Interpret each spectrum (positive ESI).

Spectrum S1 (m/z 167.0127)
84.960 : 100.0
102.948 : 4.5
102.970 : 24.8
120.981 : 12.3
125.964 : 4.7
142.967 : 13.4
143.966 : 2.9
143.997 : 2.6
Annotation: Reads as inorganic or metal-containing ion. Confidence 0.80. Retention time: 9 s.

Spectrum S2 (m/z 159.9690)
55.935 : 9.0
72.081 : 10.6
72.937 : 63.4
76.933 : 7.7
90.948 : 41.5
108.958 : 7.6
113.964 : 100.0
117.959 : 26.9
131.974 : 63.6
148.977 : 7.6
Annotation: Reads as inorganic or metal-containing ion. Confidence 0.80. Retention time: 10 s.

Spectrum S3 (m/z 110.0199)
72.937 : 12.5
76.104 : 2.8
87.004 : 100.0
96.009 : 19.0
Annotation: Reads as magnesium adduct ion (MgC2H4N3O+). Confidence 0.92. Retention time: 12 s.

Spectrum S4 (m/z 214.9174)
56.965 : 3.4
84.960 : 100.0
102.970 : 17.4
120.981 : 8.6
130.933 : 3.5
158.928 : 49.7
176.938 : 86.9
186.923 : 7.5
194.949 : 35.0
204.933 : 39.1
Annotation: Reads as inorganic or metal-containing ion. Confidence 0.80. Retention time: 13 s.

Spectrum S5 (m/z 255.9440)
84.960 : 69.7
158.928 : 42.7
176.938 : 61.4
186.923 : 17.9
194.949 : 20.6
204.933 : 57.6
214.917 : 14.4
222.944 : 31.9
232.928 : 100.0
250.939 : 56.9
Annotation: Reads as inorganic or metal-containing ion. Confidence 0.80. Retention time: 13 s.

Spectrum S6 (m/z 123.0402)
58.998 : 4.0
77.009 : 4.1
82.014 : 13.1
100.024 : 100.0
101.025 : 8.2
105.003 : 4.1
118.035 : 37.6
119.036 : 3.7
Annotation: Reads as magnesium adduct ion (MgC4H7N2O+). Confidence 0.89. Retention time: 13 s.

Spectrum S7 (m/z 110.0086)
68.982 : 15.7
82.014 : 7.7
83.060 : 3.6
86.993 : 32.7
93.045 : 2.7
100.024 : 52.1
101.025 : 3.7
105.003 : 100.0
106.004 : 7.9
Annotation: Reads as magnesium adduct ion (MgC3H4NO2+). Confidence 0.96. Retention time: 13 s.

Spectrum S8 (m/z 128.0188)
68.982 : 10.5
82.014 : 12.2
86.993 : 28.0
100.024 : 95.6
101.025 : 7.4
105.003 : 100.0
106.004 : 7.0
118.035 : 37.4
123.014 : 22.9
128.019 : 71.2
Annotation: Reads as magnesium adduct ion (MgC3H6NO3+). Confidence 0.73. Retention time: 14 s.

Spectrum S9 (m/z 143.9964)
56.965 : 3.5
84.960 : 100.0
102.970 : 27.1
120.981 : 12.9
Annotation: Reads as calcium adduct ion (CaC4H5N2Na+). Confidence 0.80. Retention time: 14 s.

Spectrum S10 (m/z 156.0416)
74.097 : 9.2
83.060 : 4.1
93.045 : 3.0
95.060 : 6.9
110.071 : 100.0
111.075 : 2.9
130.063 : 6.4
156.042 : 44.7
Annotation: Reads as inorganic or metal-containing ion. A better scan would help confirm this. Confidence 0.56. Retention time: 14 s.

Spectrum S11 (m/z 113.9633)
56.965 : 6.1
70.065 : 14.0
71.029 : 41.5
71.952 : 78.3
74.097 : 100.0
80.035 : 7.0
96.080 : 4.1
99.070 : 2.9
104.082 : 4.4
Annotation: Reads as iron adduct ion (FeC2H4NO+). A better scan would help confirm this. Confidence 0.95. Retention time: 14 s.

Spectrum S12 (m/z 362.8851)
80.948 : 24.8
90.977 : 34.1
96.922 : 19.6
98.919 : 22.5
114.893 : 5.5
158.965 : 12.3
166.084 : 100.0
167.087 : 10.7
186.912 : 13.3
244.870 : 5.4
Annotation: Reads as inorganic or metal-containing ion. Confidence 0.80. Retention time: 15 s.

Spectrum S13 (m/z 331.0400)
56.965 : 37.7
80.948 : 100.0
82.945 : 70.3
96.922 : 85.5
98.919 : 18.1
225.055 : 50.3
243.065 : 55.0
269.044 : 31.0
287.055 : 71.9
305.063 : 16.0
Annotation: No confident formula. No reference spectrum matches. Retention time: 15 s.

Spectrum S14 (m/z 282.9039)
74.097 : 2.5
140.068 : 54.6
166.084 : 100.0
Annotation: Reads as inorganic or metal-containing ion. A better scan would help confirm this. Confidence 0.75. Retention time: 15 s.

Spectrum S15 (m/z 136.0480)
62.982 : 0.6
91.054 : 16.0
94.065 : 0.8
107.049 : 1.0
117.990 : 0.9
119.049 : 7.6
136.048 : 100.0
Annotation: No confident formula. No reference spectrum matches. Retention time: 16 s.

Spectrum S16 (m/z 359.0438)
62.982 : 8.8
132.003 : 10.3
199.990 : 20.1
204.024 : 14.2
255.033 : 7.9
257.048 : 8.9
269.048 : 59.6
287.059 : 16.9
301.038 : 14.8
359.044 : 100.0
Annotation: Tentative formulas, best first: C15H11N4O5S+ 0.41. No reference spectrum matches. Retention time: 17 s.

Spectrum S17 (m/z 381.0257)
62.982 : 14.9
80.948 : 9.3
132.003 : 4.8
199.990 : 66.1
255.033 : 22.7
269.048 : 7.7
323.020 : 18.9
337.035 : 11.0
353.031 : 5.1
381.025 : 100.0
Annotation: Best ion formula, uncertain: C14H10ClF4N2O4+. Confidence 0.64. Retention time: 17 s.
Ranked candidates for C14H9ClF4N2O4 [M+H]+: flufenpyr, Cc1c(C(F)(F)F)cnn(-c2cc(OCC(=O)O)c(Cl)cc2F)c1=O (0.23); something else (0.77)
Annotated peaks: 255.033 C11H9ClFN2O2+; 323.020 C12H8ClF4N2O2+; 337.035 C13H10ClF4N2O2+; 353.031 C13H10ClF4N2O3+; 381.025 C14H10ClF4N2O4+ precursor

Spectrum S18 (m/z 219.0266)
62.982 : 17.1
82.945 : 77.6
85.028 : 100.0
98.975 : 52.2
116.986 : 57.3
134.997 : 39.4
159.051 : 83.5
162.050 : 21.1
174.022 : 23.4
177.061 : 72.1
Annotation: By mass alone: 85.028 C4H5O2+. No confident formula. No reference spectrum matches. Retention time: 18 s.

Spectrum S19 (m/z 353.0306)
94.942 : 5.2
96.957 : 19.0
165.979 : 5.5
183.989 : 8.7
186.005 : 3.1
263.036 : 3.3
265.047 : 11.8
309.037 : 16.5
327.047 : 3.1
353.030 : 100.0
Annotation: Reads as metal adduct ion. Confidence 0.55. Retention time: 19 s.

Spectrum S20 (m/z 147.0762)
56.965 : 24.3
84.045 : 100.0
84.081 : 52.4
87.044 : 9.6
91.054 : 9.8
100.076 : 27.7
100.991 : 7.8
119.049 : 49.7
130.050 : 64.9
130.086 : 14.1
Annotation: Likely Glutamine, NC(=O)CCC(N)C(=O)O (C5H10N2O3, [M+H]+). Retention time: 20 s.

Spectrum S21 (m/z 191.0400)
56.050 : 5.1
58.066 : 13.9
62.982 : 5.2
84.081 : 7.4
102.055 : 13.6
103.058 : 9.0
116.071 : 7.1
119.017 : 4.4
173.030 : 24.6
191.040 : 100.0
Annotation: Losses from the precursor: H2O to 173.030. No confident formula. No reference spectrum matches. Retention time: 21 s.

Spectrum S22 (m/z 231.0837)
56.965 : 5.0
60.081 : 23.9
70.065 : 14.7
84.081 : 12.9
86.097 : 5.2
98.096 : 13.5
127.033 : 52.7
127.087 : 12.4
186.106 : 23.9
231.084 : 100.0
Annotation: By mass alone: 127.087 C6H11N2O+, 84.081 C5H10N+, 70.065 C4H8N+, 60.081 C3H10N+. Possible markers: 84.081 (lysine or pipecolate immonium), 70.065 (proline immonium). No confident formula. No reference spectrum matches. Retention time: 21 s.

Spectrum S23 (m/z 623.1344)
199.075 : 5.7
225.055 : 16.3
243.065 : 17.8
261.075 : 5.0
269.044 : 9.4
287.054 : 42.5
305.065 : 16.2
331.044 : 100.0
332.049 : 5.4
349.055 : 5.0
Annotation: Tentative formulas, best first: C26H27N2O16+ 0.25. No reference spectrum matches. Retention time: 22 s.

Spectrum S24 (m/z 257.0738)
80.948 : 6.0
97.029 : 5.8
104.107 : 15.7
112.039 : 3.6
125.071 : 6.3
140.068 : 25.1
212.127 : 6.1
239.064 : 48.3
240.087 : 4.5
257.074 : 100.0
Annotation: Best ion formula, uncertain: C8H14N2NaO6+. Confidence 0.53. Retention time: 22 s.
Ranked candidates for C8H14N2O6 [M+Na]+: Ethylenediaminetriacetic acid, O=C(O)CNCCN(CC(=O)O)CC(=O)O (0.43); something else (0.57)
Annotated peaks: 97.029 C5H5O2+; 104.107 C5H14NO+; 112.039 C5H6NO2+; 125.071 C6H9N2O+; 140.068 C5H11NNaO2+; 239.064 C8H12N2NaO5+; 257.074 C8H14N2NaO6+ precursor

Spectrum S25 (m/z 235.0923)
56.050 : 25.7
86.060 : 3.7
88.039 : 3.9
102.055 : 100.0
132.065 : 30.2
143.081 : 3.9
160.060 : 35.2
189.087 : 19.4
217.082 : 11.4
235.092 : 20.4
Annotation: Likely Ethylenediaminetriacetic acid, O=C(O)CNCCN(CC(=O)O)CC(=O)O (C8H14N2O6, [M+H]+). Likely class: Carboxylic acids and derivatives. Confidence 0.71. Retention time: 22 s.
Ranked candidates for C8H14N2O6 [M+H]+: Ethylenediaminetriacetic acid, O=C(O)CNCCN(CC(=O)O)CC(=O)O (0.71); something else (0.29)
Annotated peaks: 56.050 C3H6N+; 102.055 C4H8NO2+; 132.065 C5H10NO3+; 160.060 C6H10NO4+; 189.087 C7H13N2O4+; 217.082 C8H13N2O5+; 235.092 C8H15N2O6+ precursor

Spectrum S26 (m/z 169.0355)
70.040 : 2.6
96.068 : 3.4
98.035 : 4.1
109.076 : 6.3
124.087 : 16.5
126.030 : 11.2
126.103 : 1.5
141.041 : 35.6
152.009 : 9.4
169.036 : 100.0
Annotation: Likely Uric acid, O=c1[nH]c(=O)c2[nH]c(O)nc2[nH]1 (C5H4N4O3, [M+H]+). Likely class: Imidazopyrimidines. Confidence 0.87. Retention time: 24 s.
Ranked candidates for C5H4N4O3 [M+H]+: Uric acid, O=c1[nH]c(=O)c2[nH]c(O)nc2[nH]1 (0.87); 2,4-dihydro-1H-pyrazolo[4,3-d]pyrimidine-3,5,7-trione, O=c1[nH]c(=O)c2[nH][nH]c(=O)c2[nH]1 (0.04); something else (0.09)
Annotated peaks: 98.035 C3H4N3O+; 126.030 C4H4N3O2+; 141.041 C4H5N4O2+; 169.036 C5H5N4O3+ precursor

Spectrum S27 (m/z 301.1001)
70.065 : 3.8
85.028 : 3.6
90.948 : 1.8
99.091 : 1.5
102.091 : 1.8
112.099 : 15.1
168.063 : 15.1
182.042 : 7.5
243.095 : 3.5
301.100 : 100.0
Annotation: Tentatively Hydroxyethylethylenediaminetriacetic acid, O=C(O)CN(CCO)CCN(CC(=O)O)CC(=O)O (C10H18N2O7, [M+Na]+). Likely class: Carboxylic acids and derivatives. Confidence 0.64. Retention time: 24 s.
Ranked candidates for C10H18N2O7 [M+Na]+: Hydroxyethylethylenediaminetriacetic acid, O=C(O)CN(CCO)CCN(CC(=O)O)CC(=O)O (0.64); O=CC(O)N(CCN(CCO)CC(=O)O)CC(=O)O (0.09); something else (0.27)
Annotated peaks: 70.065 C4H8N+; 85.028 C4H5O2+; 99.091 C5H11N2+; 102.091 C5H12NO+; 168.063 C6H11NNaO3+; 182.042 C6H9NNaO4+; 243.095 C8H16N2NaO5+; 301.100 C10H18N2NaO7+ precursor

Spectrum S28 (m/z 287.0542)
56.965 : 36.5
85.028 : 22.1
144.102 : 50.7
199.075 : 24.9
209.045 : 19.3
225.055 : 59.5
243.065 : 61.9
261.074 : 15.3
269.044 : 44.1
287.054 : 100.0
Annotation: Losses from the precursor: H2O to 269.044, CO2 to 243.065. By mass alone: 85.028 C4H5O2+. No confident formula. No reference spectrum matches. Retention time: 24 s.

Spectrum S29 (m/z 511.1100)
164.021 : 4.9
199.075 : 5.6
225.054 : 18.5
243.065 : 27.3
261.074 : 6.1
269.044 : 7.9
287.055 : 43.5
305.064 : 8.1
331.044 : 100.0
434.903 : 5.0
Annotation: Tentative formulas, best first: C18H24N4NaO10S+ 0.21. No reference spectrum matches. Retention time: 25 s.

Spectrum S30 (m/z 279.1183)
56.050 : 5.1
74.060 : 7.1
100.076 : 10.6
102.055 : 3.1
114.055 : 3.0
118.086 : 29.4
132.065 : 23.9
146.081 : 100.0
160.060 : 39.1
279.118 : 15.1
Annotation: Likely Hydroxyethylethylenediaminetriacetic acid, O=C(O)CN(CCO)CCN(CC(=O)O)CC(=O)O (C10H18N2O7, [M+H]+). Likely class: Carboxylic acids and derivatives. Confidence 0.80. Retention time: 25 s.
Ranked candidates for C10H18N2O7 [M+H]+: Hydroxyethylethylenediaminetriacetic acid, O=C(O)CN(CCO)CCN(CC(=O)O)CC(=O)O (0.80); something else (0.20)
Annotated peaks: 56.050 C3H6N+; 74.060 C3H8NO+; 100.076 C5H10NO+; 118.086 C5H12NO2+; 132.065 C5H10NO3+; 146.081 C6H12NO3+; 160.060 C6H10NO4+; 279.118 C10H19N2O7+ precursor

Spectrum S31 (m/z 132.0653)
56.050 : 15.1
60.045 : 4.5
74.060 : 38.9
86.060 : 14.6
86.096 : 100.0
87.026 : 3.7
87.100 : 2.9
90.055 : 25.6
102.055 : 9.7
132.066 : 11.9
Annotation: Best ion formula, uncertain: C5H10NO3+. Retention time: 26 s.

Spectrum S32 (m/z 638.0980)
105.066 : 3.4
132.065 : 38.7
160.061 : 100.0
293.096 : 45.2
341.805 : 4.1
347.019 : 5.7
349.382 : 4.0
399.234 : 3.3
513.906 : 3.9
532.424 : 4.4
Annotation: Tentative formulas, best first: C26H24NO18+ 0.89. The first would be C26H20O18 as [M+NH4]+. Under C26H24NO18+: assigned ions: 293.096 C22H13O+, 160.061 C6H10NO4+. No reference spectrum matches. Retention time: 27 s.

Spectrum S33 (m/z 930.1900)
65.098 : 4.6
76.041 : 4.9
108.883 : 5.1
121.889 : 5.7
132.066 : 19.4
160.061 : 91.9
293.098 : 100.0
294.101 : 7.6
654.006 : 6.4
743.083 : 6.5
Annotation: By mass alone: 160.061 C6H10NO4+, 132.066 C5H10NO3+. No confident formula. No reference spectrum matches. Retention time: 29 s.

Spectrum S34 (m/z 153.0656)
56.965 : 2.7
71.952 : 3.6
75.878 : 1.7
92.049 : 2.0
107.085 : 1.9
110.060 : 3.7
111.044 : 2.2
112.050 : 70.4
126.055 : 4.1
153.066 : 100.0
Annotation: Best ion formula, uncertain: C7H9N2O2+. Retention time: 29 s.

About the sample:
Sample origin: Homo sapiens
Acquired on: Q Exactive
Preparation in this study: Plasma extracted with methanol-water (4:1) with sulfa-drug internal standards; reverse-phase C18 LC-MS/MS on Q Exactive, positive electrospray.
Sample metadata: material: blood plasma; extract: methanol-water (4:1); sampling clock time: 11:15; clinical group: sleep deprivation; method: C18 positive mode Q Exactive; time: Visit1
Data set: ONR Primary - Human-Plasma
